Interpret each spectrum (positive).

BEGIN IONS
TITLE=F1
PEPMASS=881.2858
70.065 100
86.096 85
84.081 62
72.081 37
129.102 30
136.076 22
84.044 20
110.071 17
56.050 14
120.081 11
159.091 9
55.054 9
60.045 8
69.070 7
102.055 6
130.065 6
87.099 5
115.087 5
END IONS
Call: Tentative composition C40H50NO21+. Class: Carboxylic acids and derivatives. What was isolated is the M+1 isotope of that ion. Estimated probability 0.87. RT = 5.5 min

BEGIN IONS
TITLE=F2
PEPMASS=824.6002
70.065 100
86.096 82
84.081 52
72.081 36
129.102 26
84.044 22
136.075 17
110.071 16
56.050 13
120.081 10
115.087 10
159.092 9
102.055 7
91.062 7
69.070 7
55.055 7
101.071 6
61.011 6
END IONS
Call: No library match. Formula: undetermined. Low-mass fragments fit 136.075 C8H10NO+, 129.102 C6H13N2O+, 120.081 C8H10N+, 115.087 C5H11N2O+, 110.071 C5H8N3+, 102.055 C4H8NO2+, 101.071 C4H9N2O+, 86.096 C5H12N+, 84.081 C5H10N+, 84.044 C4H6NO+, 72.081 C4H10N+, 70.065 C4H8N+, 69.070 C5H9+, 56.050 C3H6N+, 55.055 C4H7+. Possible markers: 136.075 (tyrosine immonium), 110.071 (histidine immonium), 86.096 (leucine or isoleucine immonium). RT = 5.5 min

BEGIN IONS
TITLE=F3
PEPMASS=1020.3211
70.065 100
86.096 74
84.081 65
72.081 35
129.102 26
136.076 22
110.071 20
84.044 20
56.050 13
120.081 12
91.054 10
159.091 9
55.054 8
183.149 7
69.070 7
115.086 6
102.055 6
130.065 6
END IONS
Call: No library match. Formula: undetermined. Low-mass fragments fit 159.091 C10H11N2+, 136.076 C8H10NO+, 130.065 C9H8N+, 129.102 C6H13N2O+, 120.081 C8H10N+, 115.086 C5H11N2O+, 110.071 C5H8N3+, 102.055 C4H8NO2+, 91.054 C7H7+, 86.096 C5H12N+, 84.081 C5H10N+, 84.044 C4H6NO+, 72.081 C4H10N+, 70.065 C4H8N+, 69.070 C5H9+, 56.050 C3H6N+, 55.054 C4H7+. Possible markers: 136.076 (tyrosine immonium), 110.071 (histidine immonium), 86.096 (leucine or isoleucine immonium). RT = 5.5 min

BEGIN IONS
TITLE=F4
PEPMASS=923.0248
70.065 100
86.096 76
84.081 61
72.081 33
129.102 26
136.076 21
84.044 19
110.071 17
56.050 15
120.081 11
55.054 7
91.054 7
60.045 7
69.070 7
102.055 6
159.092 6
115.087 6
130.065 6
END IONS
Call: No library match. Formula: undetermined. Low-mass fragments fit 159.092 C10H11N2+, 136.076 C8H10NO+, 130.065 C9H8N+, 129.102 C6H13N2O+, 120.081 C8H10N+, 115.087 C5H11N2O+, 110.071 C5H8N3+, 102.055 C4H8NO2+, 91.054 C7H7+, 86.096 C5H12N+, 84.081 C5H10N+, 84.044 C4H6NO+, 72.081 C4H10N+, 70.065 C4H8N+, 69.070 C5H9+, 60.045 C2H6NO+, 56.050 C3H6N+, 55.054 C4H7+. Possible markers: 136.076 (tyrosine immonium), 110.071 (histidine immonium), 86.096 (leucine or isoleucine immonium). RT = 5.6 min

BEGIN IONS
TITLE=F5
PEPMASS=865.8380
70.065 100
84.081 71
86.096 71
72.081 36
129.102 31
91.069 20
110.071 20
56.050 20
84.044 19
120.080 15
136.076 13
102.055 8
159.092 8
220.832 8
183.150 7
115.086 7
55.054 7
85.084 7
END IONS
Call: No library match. Formula: undetermined. Low-mass fragments fit 159.092 C10H11N2+, 136.076 C8H10NO+, 129.102 C6H13N2O+, 120.080 C8H10N+, 115.086 C5H11N2O+, 110.071 C5H8N3+, 102.055 C4H8NO2+, 86.096 C5H12N+, 84.081 C5H10N+, 84.044 C4H6NO+, 72.081 C4H10N+, 70.065 C4H8N+, 56.050 C3H6N+, 55.054 C4H7+. Possible markers: 120.080 (phenylalanine immonium), 110.071 (histidine immonium), 86.096 (leucine or isoleucine immonium). RT = 5.6 min

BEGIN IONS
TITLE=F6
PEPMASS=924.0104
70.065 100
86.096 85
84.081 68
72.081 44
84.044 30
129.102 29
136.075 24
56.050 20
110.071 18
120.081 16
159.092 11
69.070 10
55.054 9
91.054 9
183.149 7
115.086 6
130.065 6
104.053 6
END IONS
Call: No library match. Formula: undetermined. Low-mass fragments fit 159.092 C10H11N2+, 136.075 C8H10NO+, 130.065 C9H8N+, 129.102 C6H13N2O+, 120.081 C8H10N+, 115.086 C5H11N2O+, 110.071 C5H8N3+, 91.054 C7H7+, 86.096 C5H12N+, 84.081 C5H10N+, 84.044 C4H6NO+, 72.081 C4H10N+, 70.065 C4H8N+, 69.070 C5H9+, 56.050 C3H6N+, 55.054 C4H7+. Possible markers: 136.075 (tyrosine immonium), 120.081 (phenylalanine immonium), 110.071 (histidine immonium). RT = 5.7 min

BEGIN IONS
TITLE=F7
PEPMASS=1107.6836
70.065 100 C4H8N+
86.096 82 C5H12N+
84.081 64 C5H10N+
129.102 37 C6H13N2O+
72.081 37 C4H10N+
84.044 29 C4H6NO+
110.071 27
136.076 24 C8H10NO+
120.081 23 C8H10N+
56.050 15 C3H6N+
130.065 10 C9H8N+
60.045 10 C2H6NO+
183.149 8 C10H19N2O+
1066.234 7
102.055 6 C4H8NO2+
201.123 6 C9H17N2O3+
132.080 6 C9H10N+
211.145 6 C9H24O3P+
END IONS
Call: A weak lead: PC 18:0;O, C26H52NO9P, [2M+H]+. This ion alone may not settle the call. Estimated probability 0.84. RT = 5.6 min

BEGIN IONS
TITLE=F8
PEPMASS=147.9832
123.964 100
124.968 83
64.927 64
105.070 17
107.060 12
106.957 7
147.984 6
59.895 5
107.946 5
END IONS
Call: Reads as inorganic or metal-containing ion. Estimated probability 0.80. RT = 9.4 min

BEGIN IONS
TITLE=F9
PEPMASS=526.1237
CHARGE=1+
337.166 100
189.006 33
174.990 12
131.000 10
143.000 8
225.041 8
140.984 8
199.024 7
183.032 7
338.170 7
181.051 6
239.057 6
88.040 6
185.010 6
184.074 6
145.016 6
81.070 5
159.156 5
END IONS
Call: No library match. Formula: undetermined. Low-mass fragments fit 88.040 C3H6NO2+, 81.070 C6H9+. RT = 8.7 min

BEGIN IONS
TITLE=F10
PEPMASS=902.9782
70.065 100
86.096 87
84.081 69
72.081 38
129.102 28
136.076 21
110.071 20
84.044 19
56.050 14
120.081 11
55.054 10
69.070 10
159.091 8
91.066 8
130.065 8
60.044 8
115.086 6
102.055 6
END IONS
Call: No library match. Formula: undetermined. Low-mass fragments fit 159.091 C10H11N2+, 136.076 C8H10NO+, 130.065 C9H8N+, 129.102 C6H13N2O+, 120.081 C8H10N+, 115.086 C5H11N2O+, 110.071 C5H8N3+, 102.055 C4H8NO2+, 86.096 C5H12N+, 84.081 C5H10N+, 84.044 C4H6NO+, 72.081 C4H10N+, 70.065 C4H8N+, 69.070 C5H9+, 60.044 C2H6NO+, 56.050 C3H6N+, 55.054 C4H7+. Possible markers: 136.076 (tyrosine immonium), 110.071 (histidine immonium), 86.096 (leucine or isoleucine immonium). RT = 5.5 min

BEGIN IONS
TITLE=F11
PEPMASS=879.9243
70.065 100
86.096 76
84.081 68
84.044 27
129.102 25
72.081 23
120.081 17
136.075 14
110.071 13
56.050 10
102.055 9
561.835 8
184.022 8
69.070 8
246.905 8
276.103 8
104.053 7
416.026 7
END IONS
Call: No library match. Formula: undetermined. Low-mass fragments fit 136.075 C8H10NO+, 129.102 C6H13N2O+, 120.081 C8H10N+, 110.071 C5H8N3+, 102.055 C4H8NO2+, 86.096 C5H12N+, 84.081 C5H10N+, 84.044 C4H6NO+, 72.081 C4H10N+, 70.065 C4H8N+, 69.070 C5H9+, 56.050 C3H6N+. Possible markers: 120.081 (phenylalanine immonium), 86.096 (leucine or isoleucine immonium), 84.081 (lysine or pipecolate immonium). RT = 5.5 min

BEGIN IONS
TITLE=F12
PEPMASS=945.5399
70.065 100 C4H8N+
86.096 81 C5H12N+
84.081 69 C5H10N+
72.081 35 C4H10N+
129.102 29 C6H13N2O+
110.071 23 C5H8N3+
84.044 22 C4H6NO+
136.076 19 C8H10NO+
56.050 17 C3H6N+
120.081 17 C8H10N+
55.054 11 C4H7+
159.091 9 C10H11N2+
69.070 9 C5H9+
91.054 8 C7H7+
60.045 7 C2H6NO+
104.053 7
102.055 6 C4H8NO2+
115.087 6 C5H11N2O+
END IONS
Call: Tentative composition C45H73N10O12+. Estimated probability 0.85. RT = 5.5 min

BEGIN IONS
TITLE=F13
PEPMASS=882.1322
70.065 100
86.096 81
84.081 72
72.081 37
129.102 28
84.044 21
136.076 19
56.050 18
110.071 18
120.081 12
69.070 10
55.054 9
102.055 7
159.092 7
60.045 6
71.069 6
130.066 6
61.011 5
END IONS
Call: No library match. Formula: undetermined. Low-mass fragments fit 159.092 C10H11N2+, 136.076 C8H10NO+, 130.066 C9H8N+, 129.102 C6H13N2O+, 120.081 C8H10N+, 110.071 C5H8N3+, 102.055 C4H8NO2+, 86.096 C5H12N+, 84.081 C5H10N+, 84.044 C4H6NO+, 72.081 C4H10N+, 70.065 C4H8N+, 69.070 C5H9+, 60.045 C2H6NO+, 56.050 C3H6N+, 55.054 C4H7+. Possible markers: 136.076 (tyrosine immonium), 110.071 (histidine immonium), 86.096 (leucine or isoleucine immonium). RT = 5.6 min

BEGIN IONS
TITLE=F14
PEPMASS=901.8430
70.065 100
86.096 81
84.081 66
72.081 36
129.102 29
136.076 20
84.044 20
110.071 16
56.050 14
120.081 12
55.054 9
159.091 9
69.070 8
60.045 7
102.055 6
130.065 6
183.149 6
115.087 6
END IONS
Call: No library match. Formula: undetermined. Low-mass fragments fit 159.091 C10H11N2+, 136.076 C8H10NO+, 130.065 C9H8N+, 129.102 C6H13N2O+, 120.081 C8H10N+, 115.087 C5H11N2O+, 110.071 C5H8N3+, 102.055 C4H8NO2+, 86.096 C5H12N+, 84.081 C5H10N+, 84.044 C4H6NO+, 72.081 C4H10N+, 70.065 C4H8N+, 69.070 C5H9+, 60.045 C2H6NO+, 56.050 C3H6N+, 55.054 C4H7+. Possible markers: 136.076 (tyrosine immonium), 110.071 (histidine immonium), 86.096 (leucine or isoleucine immonium). RT = 5.5 min

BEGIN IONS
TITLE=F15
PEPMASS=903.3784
70.065 100 C4H8N+
86.096 74 C5H12N+
84.081 63 C5H10N+
72.081 38 C4H10N+
129.102 25 C6H13N2O+
84.044 24 C4H6NO+
110.071 24 C5H8N3+
136.076 19 C8H10NO+
56.050 16 C3H6N+
120.081 11 C8H10N+
55.054 10 C4H7+
60.045 8 C2H6NO+
91.054 7 C7H7+
159.092 7 C10H11N2+
71.069 7
102.055 6 C4H8NO2+
130.066 5 C9H8N+
112.087 5 C5H10N3+
END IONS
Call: [2M+Na]+ of C24H28N2O6; best candidate, uncertain: Diferuloyl putrescine, COc1cc(C=CC(=O)NCCCCNC(=O)C=Cc2ccc(O)c(OC)c2)ccc1O. This ion alone may not settle the call. Estimated probability 0.59. RT = 5.5 min

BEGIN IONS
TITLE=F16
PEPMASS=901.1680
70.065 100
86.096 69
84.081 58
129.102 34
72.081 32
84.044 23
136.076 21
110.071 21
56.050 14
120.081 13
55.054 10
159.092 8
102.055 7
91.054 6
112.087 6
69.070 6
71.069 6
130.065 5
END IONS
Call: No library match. Formula: undetermined. Low-mass fragments fit 159.092 C10H11N2+, 136.076 C8H10NO+, 130.065 C9H8N+, 129.102 C6H13N2O+, 120.081 C8H10N+, 112.087 C5H10N3+, 110.071 C5H8N3+, 102.055 C4H8NO2+, 91.054 C7H7+, 86.096 C5H12N+, 84.081 C5H10N+, 84.044 C4H6NO+, 72.081 C4H10N+, 70.065 C4H8N+, 69.070 C5H9+, 56.050 C3H6N+, 55.054 C4H7+. Possible markers: 136.076 (tyrosine immonium), 110.071 (histidine immonium), 86.096 (leucine or isoleucine immonium). RT = 5.6 min

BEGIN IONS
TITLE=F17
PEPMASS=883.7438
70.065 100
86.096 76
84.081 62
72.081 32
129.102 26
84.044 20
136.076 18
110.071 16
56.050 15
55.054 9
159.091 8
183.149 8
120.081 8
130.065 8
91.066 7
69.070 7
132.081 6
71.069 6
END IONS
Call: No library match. Formula: undetermined. Low-mass fragments fit 159.091 C10H11N2+, 136.076 C8H10NO+, 132.081 C9H10N+, 130.065 C9H8N+, 129.102 C6H13N2O+, 120.081 C8H10N+, 110.071 C5H8N3+, 86.096 C5H12N+, 84.081 C5H10N+, 84.044 C4H6NO+, 72.081 C4H10N+, 70.065 C4H8N+, 69.070 C5H9+, 56.050 C3H6N+, 55.054 C4H7+. Possible markers: 136.076 (tyrosine immonium), 110.071 (histidine immonium), 86.096 (leucine or isoleucine immonium). RT = 5.6 min

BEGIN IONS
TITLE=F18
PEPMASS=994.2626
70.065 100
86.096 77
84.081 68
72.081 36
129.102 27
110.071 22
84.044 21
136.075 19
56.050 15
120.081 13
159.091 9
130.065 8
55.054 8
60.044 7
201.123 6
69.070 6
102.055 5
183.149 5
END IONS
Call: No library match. Formula: undetermined. Low-mass fragments fit 159.091 C10H11N2+, 136.075 C8H10NO+, 130.065 C9H8N+, 129.102 C6H13N2O+, 120.081 C8H10N+, 110.071 C5H8N3+, 86.096 C5H12N+, 84.081 C5H10N+, 84.044 C4H6NO+, 72.081 C4H10N+, 70.065 C4H8N+, 69.070 C5H9+, 60.044 C2H6NO+, 56.050 C3H6N+, 55.054 C4H7+. Possible markers: 136.075 (tyrosine immonium), 110.071 (histidine immonium), 86.096 (leucine or isoleucine immonium). RT = 5.5 min

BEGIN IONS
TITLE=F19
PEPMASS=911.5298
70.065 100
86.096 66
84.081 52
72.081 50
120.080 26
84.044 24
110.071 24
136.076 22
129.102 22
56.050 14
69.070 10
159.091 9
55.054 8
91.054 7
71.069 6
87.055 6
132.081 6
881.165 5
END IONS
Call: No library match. Formula: undetermined. Low-mass fragments fit 159.091 C10H11N2+, 136.076 C8H10NO+, 132.081 C9H10N+, 129.102 C6H13N2O+, 120.080 C8H10N+, 110.071 C5H8N3+, 91.054 C7H7+, 87.055 C3H7N2O+, 86.096 C5H12N+, 84.081 C5H10N+, 84.044 C4H6NO+, 72.081 C4H10N+, 70.065 C4H8N+, 69.070 C5H9+, 56.050 C3H6N+, 55.054 C4H7+. Possible markers: 136.076 (tyrosine immonium), 120.080 (phenylalanine immonium), 110.071 (histidine immonium). RT = 5.5 min

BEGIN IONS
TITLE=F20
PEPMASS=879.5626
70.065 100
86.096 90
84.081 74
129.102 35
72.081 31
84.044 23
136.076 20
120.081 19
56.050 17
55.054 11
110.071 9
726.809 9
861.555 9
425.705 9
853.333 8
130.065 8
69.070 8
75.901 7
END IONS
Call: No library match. Formula: undetermined. Low-mass fragments fit 136.076 C8H10NO+, 130.065 C9H8N+, 129.102 C6H13N2O+, 120.081 C8H10N+, 110.071 C5H8N3+, 86.096 C5H12N+, 84.081 C5H10N+, 84.044 C4H6NO+, 72.081 C4H10N+, 70.065 C4H8N+, 69.070 C5H9+, 56.050 C3H6N+, 55.054 C4H7+. Possible markers: 136.076 (tyrosine immonium), 120.081 (phenylalanine immonium), 86.096 (leucine or isoleucine immonium). RT = 5.5 min

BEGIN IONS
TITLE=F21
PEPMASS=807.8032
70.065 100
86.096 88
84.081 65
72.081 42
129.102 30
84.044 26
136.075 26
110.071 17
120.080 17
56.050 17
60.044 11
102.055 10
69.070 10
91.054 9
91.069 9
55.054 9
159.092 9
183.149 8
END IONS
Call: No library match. Formula: undetermined. Low-mass fragments fit 159.092 C10H11N2+, 136.075 C8H10NO+, 129.102 C6H13N2O+, 120.080 C8H10N+, 110.071 C5H8N3+, 102.055 C4H8NO2+, 91.054 C7H7+, 86.096 C5H12N+, 84.081 C5H10N+, 84.044 C4H6NO+, 72.081 C4H10N+, 70.065 C4H8N+, 69.070 C5H9+, 60.044 C2H6NO+, 56.050 C3H6N+, 55.054 C4H7+. Possible markers: 136.075 (tyrosine immonium), 120.080 (phenylalanine immonium), 110.071 (histidine immonium). RT = 5.5 min

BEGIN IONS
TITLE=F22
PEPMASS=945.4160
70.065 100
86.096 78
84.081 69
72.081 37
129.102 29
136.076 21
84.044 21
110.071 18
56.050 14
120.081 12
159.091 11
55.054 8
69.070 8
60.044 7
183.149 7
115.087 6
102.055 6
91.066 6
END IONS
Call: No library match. Formula: undetermined. Low-mass fragments fit 159.091 C10H11N2+, 136.076 C8H10NO+, 129.102 C6H13N2O+, 120.081 C8H10N+, 115.087 C5H11N2O+, 110.071 C5H8N3+, 102.055 C4H8NO2+, 86.096 C5H12N+, 84.081 C5H10N+, 84.044 C4H6NO+, 72.081 C4H10N+, 70.065 C4H8N+, 69.070 C5H9+, 60.044 C2H6NO+, 56.050 C3H6N+, 55.054 C4H7+. Possible markers: 136.076 (tyrosine immonium), 110.071 (histidine immonium), 86.096 (leucine or isoleucine immonium). RT = 5.5 min

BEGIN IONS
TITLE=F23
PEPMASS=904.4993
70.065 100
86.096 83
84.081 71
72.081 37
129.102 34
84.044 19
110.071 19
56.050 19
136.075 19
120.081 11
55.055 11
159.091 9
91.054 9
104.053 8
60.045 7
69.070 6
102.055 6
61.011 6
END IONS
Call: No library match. Formula: undetermined. Low-mass fragments fit 159.091 C10H11N2+, 136.075 C8H10NO+, 129.102 C6H13N2O+, 120.081 C8H10N+, 110.071 C5H8N3+, 102.055 C4H8NO2+, 91.054 C7H7+, 86.096 C5H12N+, 84.081 C5H10N+, 84.044 C4H6NO+, 72.081 C4H10N+, 70.065 C4H8N+, 69.070 C5H9+, 60.045 C2H6NO+, 56.050 C3H6N+, 55.055 C4H7+. Possible markers: 136.075 (tyrosine immonium), 110.071 (histidine immonium), 86.096 (leucine or isoleucine immonium). RT = 5.5 min

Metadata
Organism or sample type: Mus musculus
Instrument: Q Exactive
Extract: 70% methanol
Material: kidney
Genotype: Baat knockout
Dataset: BAAT knockout mouse metabolome
Keywords: Mouse, bile acid, BAAT
